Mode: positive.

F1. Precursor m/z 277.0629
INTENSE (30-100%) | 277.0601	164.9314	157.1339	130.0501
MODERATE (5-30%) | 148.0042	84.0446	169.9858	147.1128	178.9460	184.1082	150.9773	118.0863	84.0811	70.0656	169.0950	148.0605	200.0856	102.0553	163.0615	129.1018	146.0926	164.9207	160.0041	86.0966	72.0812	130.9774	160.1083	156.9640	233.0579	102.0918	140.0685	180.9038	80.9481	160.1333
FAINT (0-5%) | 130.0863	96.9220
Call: Small ions: 84.0446 C4H6NO+, 72.0812 C4H10N+, 70.0656 C4H8N+. RT 0.3 min.

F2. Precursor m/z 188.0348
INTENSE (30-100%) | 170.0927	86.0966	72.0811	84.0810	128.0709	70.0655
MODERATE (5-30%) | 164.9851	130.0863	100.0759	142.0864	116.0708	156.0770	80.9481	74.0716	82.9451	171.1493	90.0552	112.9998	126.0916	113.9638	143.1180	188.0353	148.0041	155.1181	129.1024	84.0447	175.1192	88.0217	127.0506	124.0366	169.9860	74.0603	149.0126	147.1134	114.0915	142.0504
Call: Best ion formula, uncertain: C5H11NNaO3S+. The call may need more than this one scan. RT 0.3 min.

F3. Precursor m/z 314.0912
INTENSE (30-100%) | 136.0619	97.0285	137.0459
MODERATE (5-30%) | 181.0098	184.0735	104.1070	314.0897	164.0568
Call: Tentatively 5'-Deoxy-5'-(methylsulfinyl)adenosine, C[S+]([O-])CC1OC(n2cnc3c(N)ncnc32)C(O)C1O (C11H15N5O4S, [M+H]+). Class: 5'-deoxyribonucleosides. Confidence 0.68. RT 0.3 min.
Fragment ions: 97.0285: C5H5O2+; 136.0619: C5H6N5+; 137.0459: C5H5N4O+; 164.0568: C6H6N5O+; 314.0897: precursor
Ranked candidates for C11H15N5O4S [M+H]+: 68% 5'-Deoxy-5'-(methylsulfinyl)adenosine, C[S+]([O-])CC1OC(n2cnc3c(N)ncnc32)C(O)C1O; 32% something else
